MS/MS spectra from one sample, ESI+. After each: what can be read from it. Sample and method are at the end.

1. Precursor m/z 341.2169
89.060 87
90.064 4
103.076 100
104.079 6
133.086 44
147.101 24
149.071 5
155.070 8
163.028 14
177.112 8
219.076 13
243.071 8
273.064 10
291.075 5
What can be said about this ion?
Tentatively COCCOCCOCCOCCOCCOCCOCCO or a related isomer (C15H32O8, [M+H]+). Likely class: Organooxygen compounds. Estimated probability 0.52. Retention 4.3 min.
Chance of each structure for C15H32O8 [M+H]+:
COCCOCCOCCOCCOCCOCCOCCO, p=49%
something else, p=51%
Assigned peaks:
89.060: C4H9O2+
103.076: C5H11O2+
133.086: C6H13O3+
147.101: C7H15O3+
177.112: C8H17O4+

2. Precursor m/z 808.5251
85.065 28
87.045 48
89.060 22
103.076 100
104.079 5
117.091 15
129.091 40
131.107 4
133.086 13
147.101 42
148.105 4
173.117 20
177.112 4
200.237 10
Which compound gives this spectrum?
By mass alone: 89.060 C4H9O2+, 87.045 C4H7O2+. Often a marker: 89.060 (polyethylene glycol unit); isomers are possible. Retention 4.2 min.

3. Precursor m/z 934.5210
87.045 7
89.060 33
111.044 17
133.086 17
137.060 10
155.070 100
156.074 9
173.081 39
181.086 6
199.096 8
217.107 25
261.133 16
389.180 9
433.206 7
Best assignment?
By mass alone: 89.060 C4H9O2+, 87.045 C4H7O2+. Often a marker: 89.060 (polyethylene glycol unit); isomers are possible. Retention 4.4 min.

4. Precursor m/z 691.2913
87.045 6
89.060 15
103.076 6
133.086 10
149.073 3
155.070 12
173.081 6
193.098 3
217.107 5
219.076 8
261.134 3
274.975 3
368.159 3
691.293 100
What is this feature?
Tentative composition C30H52KO15+. Another ion of the same compound would help confirm this. Estimated probability 0.59. Retention 4.3 min.
Assigned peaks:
87.045: C4H7O2+
89.060: C4H9O2+
103.076: C5H11O2+
133.086: C6H13O3+
149.073: C8H14K+
217.107: C10H17O5+
261.134: C12H21O6+
691.293: C30H52KO15+ precursor

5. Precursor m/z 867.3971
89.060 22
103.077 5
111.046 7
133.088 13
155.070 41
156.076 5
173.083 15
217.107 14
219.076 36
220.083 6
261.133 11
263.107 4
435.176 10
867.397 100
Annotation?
By mass alone: 111.046 C6H7O2+, 103.077 C5H11O2+, 89.060 C4H9O2+. Often a marker: 89.060 (polyethylene glycol unit); isomers are possible. Retention 4.4 min.

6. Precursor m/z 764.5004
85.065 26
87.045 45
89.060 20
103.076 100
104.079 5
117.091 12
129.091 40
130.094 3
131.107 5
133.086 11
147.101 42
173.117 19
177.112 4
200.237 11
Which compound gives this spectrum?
Likely formula C35H70O16 ([M+NH4]+, ion C35H74NO16+). Estimated probability 0.85. Retention 4.2 min.
Assigned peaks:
85.065: C5H9O+
87.045: C4H7O2+
89.060: C4H9O2+
103.076: C5H11O2+
117.091: C6H13O2+
129.091: C7H13O2+
131.107: C7H15O2+
133.086: C6H13O3+
147.101: C7H15O3+
173.117: C9H17O3+
200.237: C13H30N+

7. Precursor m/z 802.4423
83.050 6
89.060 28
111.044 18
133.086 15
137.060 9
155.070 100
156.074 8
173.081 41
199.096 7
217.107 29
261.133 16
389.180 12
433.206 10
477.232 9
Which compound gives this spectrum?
Tentative composition C36H68NO18+. Estimated probability 0.81. Retention 4.4 min.
Assigned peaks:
83.050: C5H7O+
89.060: C4H9O2+
111.044: C6H7O2+
133.086: C6H13O3+
137.060: C8H9O2+
199.096: C10H15O4+
217.107: C10H17O5+
261.133: C12H21O6+
389.180: C18H29O9+
477.232: C22H37O11+

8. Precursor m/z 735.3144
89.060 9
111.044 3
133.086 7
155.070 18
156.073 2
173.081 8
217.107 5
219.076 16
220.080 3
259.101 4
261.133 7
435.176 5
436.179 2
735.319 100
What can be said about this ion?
Tentative composition C32H56KO16+. Another ion of the same compound would help confirm this. Estimated probability 0.60. Retention 4.3 min.
Assigned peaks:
89.060: C4H9O2+
111.044: C6H7O2+
133.086: C6H13O3+
217.107: C10H17O5+
259.101: C8H19O9+
261.133: C12H21O6+
735.319: C32H56KO16+ precursor

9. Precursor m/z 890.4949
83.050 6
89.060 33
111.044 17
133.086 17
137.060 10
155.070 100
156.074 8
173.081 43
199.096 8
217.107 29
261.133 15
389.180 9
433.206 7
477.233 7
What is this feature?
Tentative composition C40H76NO20+. Estimated probability 0.85. Retention 4.4 min.
Assigned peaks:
83.050: C5H7O+
89.060: C4H9O2+
111.044: C6H7O2+
133.086: C6H13O3+
137.060: C8H9O2+
199.096: C10H15O4+
217.107: C10H17O5+
261.133: C12H21O6+
389.180: C18H29O9+
433.206: C20H33O10+

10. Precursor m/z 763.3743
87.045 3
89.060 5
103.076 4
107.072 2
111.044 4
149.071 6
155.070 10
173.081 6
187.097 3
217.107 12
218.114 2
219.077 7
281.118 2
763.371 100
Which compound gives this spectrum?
By mass alone: 89.060 C4H9O2+, 87.045 C4H7O2+. Often a marker: 89.060 (polyethylene glycol unit); isomers are possible. Retention 4.4 min.

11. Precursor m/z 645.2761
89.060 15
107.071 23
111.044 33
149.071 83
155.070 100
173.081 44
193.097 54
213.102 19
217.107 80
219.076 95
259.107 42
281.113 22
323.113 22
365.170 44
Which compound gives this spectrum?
By mass alone: 107.071 C4H11O3+, 89.060 C4H9O2+. Often a marker: 89.060 (polyethylene glycol unit); isomers are possible. Retention 4.3 min.

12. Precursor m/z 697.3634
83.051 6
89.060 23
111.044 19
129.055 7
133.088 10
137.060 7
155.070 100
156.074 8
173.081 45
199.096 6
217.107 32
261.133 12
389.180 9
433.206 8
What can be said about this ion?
Tentative composition C32H57O16+. Another ion of the same compound would help confirm this. Estimated probability 0.88. Retention 4.4 min.
Assigned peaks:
83.051: C5H7O+
89.060: C4H9O2+
111.044: C6H7O2+
129.055: C6H9O3+
133.088: C6H13O3+
137.060: C8H9O2+
199.096: C10H15O4+
217.107: C10H17O5+
261.133: C12H21O6+
389.180: C18H29O9+
433.206: C20H33O10+

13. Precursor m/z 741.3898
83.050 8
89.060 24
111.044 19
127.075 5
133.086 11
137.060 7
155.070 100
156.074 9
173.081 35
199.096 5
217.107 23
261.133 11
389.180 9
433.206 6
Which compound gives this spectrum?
By mass alone: 89.060 C4H9O2+. Often a marker: 89.060 (polyethylene glycol unit); isomers are possible. Tentative formulas, best first: C34H61O17+ (score 0.20, explains 95%). Retention 4.4 min.

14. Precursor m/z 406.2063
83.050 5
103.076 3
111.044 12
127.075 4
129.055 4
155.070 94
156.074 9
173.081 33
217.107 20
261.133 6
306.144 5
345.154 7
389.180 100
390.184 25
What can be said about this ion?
Tentatively 1,4,7,14,17-pentaoxacyclotricosane-8,13,18,23-tetrone, O=C1CCCCC(=O)OCCOC(=O)CCCCC(=O)OCCOCCO1 or a related isomer (C18H28O9, [M+NH4]+). Estimated probability 0.51. Retention 4.3 min.
Chance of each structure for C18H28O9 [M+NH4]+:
1,4,7,14,17-pentaoxacyclotricosane-8,13,18,23-tetrone, O=C1CCCCC(=O)OCCOC(=O)CCCCC(=O)OCCOCCO1, p=36%
something else, p=64%
Assigned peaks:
83.050: C5H7O+
111.044: C6H7O2+
129.055: C6H9O3+
217.107: C10H17O5+
261.133: C12H21O6+
345.154: C16H25O8+ (loss of C2H7NO)
389.180: C18H29O9+ (loss of NH3)

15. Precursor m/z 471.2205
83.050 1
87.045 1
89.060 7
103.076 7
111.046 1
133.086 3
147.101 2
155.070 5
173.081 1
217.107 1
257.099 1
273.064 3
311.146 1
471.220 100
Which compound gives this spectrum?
Likely formula C21H36O10 ([M+Na]+, ion C21H36NaO10+). Likely class: Carboxylic acids and derivatives. Another ion of the same compound would help confirm this. Estimated probability 0.89. Retention 4.4 min.
Assigned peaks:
83.050: C5H7O+
87.045: C4H7O2+
89.060: C4H9O2+
103.076: C5H11O2+
111.046: C6H7O2+
133.086: C6H13O3+
147.101: C7H15O3+
257.099: C10H18NaO6+
311.146: C14H24NaO6+
471.220: C21H36NaO10+ precursor

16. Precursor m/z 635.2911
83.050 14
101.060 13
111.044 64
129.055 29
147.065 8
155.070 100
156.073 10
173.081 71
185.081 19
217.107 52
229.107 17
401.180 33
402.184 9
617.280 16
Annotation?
Likely formula C29H46O15 ([M+H]+, ion C29H47O15+). Estimated probability 0.86. Retention 4.4 min.
Assigned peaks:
83.050: C5H7O+
101.060: C5H9O2+
111.044: C6H7O2+
129.055: C6H9O3+
147.065: C6H11O4+
185.081: C9H13O4+
217.107: C10H17O5+
229.107: C11H17O5+
401.180: C19H29O9+
617.280: C29H45O14+ (loss of H2O)

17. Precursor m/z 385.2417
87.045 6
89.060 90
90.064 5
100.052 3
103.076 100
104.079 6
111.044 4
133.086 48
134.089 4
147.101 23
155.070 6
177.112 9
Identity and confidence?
Tentatively COCCOCCOCCOCCOCCOCCOCCOCCO (C17H36O9, [M+H]+). Likely class: Organooxygen compounds. Estimated probability 0.53. Retention 4.3 min.
Chance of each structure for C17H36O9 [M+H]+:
COCCOCCOCCOCCOCCOCCOCCOCCO, p=53%
something else, p=47%
Assigned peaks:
87.045: C4H7O2+
89.060: C4H9O2+
103.076: C5H11O2+
133.086: C6H13O3+
147.101: C7H15O3+
177.112: C8H17O4+

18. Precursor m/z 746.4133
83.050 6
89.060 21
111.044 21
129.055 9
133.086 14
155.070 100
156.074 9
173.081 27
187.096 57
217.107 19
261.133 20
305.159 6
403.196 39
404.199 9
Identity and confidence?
Likely formula C33H60O17 ([M+NH4]+, ion C33H64NO17+). Likely class: Carboxylic acids and derivatives. Estimated probability 0.89. Retention 4.3 min.
Assigned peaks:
83.050: C5H7O+
89.060: C4H9O2+
111.044: C6H7O2+
129.055: C6H9O3+
133.086: C6H13O3+
187.096: C9H15O4+
217.107: C10H17O5+
261.133: C12H21O6+
305.159: C14H25O7+
403.196: C19H31O9+

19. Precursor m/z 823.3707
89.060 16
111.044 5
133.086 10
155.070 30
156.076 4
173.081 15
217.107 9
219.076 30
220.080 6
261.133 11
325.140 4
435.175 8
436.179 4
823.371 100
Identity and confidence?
Tentative composition C36H64KO18+. Another ion of the same compound would help confirm this. Estimated probability 0.76. Retention 4.4 min.
Assigned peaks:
89.060: C4H9O2+
111.044: C6H7O2+
133.086: C6H13O3+
217.107: C10H17O5+
261.133: C12H21O6+
325.140: C15H26KO5+
823.371: C36H64KO18+ precursor

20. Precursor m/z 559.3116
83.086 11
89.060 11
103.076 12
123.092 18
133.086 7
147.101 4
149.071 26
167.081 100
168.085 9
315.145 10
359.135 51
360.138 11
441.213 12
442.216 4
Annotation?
By mass alone: 89.060 C4H9O2+, 83.086 C6H11+. Retention 4.4 min.

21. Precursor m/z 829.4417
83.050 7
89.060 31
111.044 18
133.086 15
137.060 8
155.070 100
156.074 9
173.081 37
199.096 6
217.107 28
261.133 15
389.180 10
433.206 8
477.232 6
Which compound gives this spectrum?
By mass alone: 89.060 C4H9O2+. Often a marker: 89.060 (polyethylene glycol unit); isomers are possible. Retention 4.4 min.

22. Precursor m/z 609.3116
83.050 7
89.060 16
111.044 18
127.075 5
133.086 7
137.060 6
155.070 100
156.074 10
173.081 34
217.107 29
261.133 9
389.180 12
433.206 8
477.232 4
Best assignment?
Tentative composition C28H49O14+. Estimated probability 0.85. Retention 4.2 min.
Assigned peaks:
83.050: C5H7O+
89.060: C4H9O2+
111.044: C6H7O2+
127.075: C7H11O2+
133.086: C6H13O3+
137.060: C8H9O2+
217.107: C10H17O5+
261.133: C12H21O6+
389.180: C18H29O9+
433.206: C20H33O10+
477.232: C22H37O11+

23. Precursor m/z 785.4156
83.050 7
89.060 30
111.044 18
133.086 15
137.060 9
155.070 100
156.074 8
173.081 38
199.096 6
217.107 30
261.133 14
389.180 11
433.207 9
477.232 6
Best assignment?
Tentative composition C36H65O18+. Another ion of the same compound would help confirm this. Estimated probability 0.78. Retention 4.4 min.
Assigned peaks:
83.050: C5H7O+
89.060: C4H9O2+
111.044: C6H7O2+
133.086: C6H13O3+
137.060: C8H9O2+
199.096: C10H15O4+
217.107: C10H17O5+
261.133: C12H21O6+
389.180: C18H29O9+
433.207: C20H33O10+
477.232: C22H37O11+

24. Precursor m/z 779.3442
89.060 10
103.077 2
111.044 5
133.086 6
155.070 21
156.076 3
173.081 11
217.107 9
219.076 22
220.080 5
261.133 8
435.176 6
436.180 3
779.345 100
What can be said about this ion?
By mass alone: 103.077 C5H11O2+, 89.060 C4H9O2+. Often a marker: 89.060 (polyethylene glycol unit); isomers are possible. Retention 4.4 min.

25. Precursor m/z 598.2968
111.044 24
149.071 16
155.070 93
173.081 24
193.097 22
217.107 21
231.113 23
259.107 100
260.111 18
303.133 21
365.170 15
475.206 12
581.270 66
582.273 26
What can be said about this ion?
Tentative composition C28H44N3O11+. Estimated probability 0.67. Retention 4.2 min.
Assigned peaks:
111.044: C6H7O2+
149.071: C8H9N2O+
193.097: C10H13N2O2+
217.107: C10H17O5+
231.113: C13H15N2O2+
259.107: C14H15N2O3+
303.133: C16H19N2O4+
365.170: C18H25N2O6+
581.270: C28H41N2O11+ (loss of NH3)

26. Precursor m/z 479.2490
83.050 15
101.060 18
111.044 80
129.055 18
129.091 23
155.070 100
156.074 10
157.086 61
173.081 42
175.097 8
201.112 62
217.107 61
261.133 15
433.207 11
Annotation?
Likely formula C22H38O11 ([M+H]+, ion C22H39O11+). Estimated probability 0.79. Retention 4.3 min.
Chance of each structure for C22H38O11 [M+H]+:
CCOC(=O)CCCCC(=O)OCCOCCOCCOC(=O)CCCCC(=O)OCCO (in silico), p=7%
CCOC(=O)CCCCC(=O)OCCOCCOC(=O)CCCCC(=O)OCCOCCO (in silico), p=3%
something else, p=90%
Assigned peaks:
83.050: C5H7O+
101.060: C5H9O2+
111.044: C6H7O2+
129.055: C6H9O3+
129.091: C7H13O2+
157.086: C8H13O3+
175.097: C8H15O4+
201.112: C10H17O4+
217.107: C10H17O5+
261.133: C12H21O6+
433.207: C20H33O10+ (loss of C2H6O)

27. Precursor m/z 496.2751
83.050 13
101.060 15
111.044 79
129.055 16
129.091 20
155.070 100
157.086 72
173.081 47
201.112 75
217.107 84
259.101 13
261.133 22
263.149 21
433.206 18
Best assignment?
Tentative composition C22H42NO11+. Estimated probability 0.55. Retention 4.3 min.
Assigned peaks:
83.050: C5H7O+
101.060: C5H9O2+
111.044: C6H7O2+
129.055: C6H9O3+
129.091: C7H13O2+
157.086: C8H13O3+
201.112: C10H17O4+
217.107: C10H17O5+
259.101: C8H19O9+
261.133: C12H21O6+
263.149: C12H23O6+
433.206: C20H33O10+ (loss of C2H9NO)

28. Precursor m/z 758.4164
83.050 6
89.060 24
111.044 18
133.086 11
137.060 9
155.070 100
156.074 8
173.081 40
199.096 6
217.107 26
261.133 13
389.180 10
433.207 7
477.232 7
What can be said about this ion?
Tentative composition C34H64NO17+. Estimated probability 0.60. Retention 4.3 min.
Assigned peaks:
83.050: C5H7O+
89.060: C4H9O2+
111.044: C6H7O2+
133.086: C6H13O3+
137.060: C8H9O2+
199.096: C10H15O4+
217.107: C10H17O5+
261.133: C12H21O6+
389.180: C18H29O9+
433.207: C20H33O10+
477.232: C22H37O11+

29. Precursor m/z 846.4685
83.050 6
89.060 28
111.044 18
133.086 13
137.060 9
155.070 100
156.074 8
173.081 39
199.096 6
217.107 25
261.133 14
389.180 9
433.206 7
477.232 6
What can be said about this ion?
Tentative composition C38H72NO19+. Estimated probability 0.53. Retention 4.4 min.
Assigned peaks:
83.050: C5H7O+
89.060: C4H9O2+
111.044: C6H7O2+
133.086: C6H13O3+
137.060: C8H9O2+
199.096: C10H15O4+
217.107: C10H17O5+
261.133: C12H21O6+
389.180: C18H29O9+
433.206: C20H33O10+
477.232: C22H37O11+

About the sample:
Source: Homo sapiens
Mass spectrometer: Q Exactive
Preparation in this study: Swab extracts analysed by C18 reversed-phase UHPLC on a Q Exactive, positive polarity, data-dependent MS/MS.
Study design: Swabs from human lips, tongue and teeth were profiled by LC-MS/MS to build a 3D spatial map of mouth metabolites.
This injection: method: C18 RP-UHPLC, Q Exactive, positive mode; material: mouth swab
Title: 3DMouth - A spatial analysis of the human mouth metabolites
